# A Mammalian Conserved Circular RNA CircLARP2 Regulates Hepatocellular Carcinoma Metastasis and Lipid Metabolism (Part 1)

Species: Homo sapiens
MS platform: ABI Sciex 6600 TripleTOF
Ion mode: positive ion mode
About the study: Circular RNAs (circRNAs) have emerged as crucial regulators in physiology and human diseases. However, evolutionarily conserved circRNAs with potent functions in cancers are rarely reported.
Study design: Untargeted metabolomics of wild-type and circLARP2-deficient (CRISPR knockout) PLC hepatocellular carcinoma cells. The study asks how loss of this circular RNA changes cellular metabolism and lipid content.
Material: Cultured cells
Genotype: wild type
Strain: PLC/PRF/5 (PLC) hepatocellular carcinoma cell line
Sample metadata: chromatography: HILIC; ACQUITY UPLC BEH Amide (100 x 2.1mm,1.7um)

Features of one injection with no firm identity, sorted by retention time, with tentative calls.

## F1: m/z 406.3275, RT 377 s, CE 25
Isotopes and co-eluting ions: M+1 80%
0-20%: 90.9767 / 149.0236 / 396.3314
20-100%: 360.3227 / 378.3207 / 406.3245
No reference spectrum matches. No confident formula. Losses from the precursor: CH2O2 to 360.3227.

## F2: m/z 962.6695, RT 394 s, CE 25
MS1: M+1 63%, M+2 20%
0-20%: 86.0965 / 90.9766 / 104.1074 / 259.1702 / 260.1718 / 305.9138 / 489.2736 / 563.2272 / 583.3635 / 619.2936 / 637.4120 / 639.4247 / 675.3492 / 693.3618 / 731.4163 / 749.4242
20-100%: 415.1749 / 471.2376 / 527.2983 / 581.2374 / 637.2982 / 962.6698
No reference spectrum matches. No confident formula. By mass alone: 104.1074 C5H14NO+, 86.0965 C5H12N+.

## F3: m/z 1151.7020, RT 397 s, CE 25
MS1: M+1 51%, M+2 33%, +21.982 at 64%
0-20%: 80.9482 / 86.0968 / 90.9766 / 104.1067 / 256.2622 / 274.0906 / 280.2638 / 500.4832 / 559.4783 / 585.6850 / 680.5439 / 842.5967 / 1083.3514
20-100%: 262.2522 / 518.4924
Tentative composition C57H103N2O21+. (p = 0.51).
Annotated peaks: 86.0968 C5H12N+; 104.1067 C5H14NO+; 262.2522 C18H32N+; 280.2638 C18H34NO+; 500.4832 C34H62NO+; 518.4924 C34H64NO2+
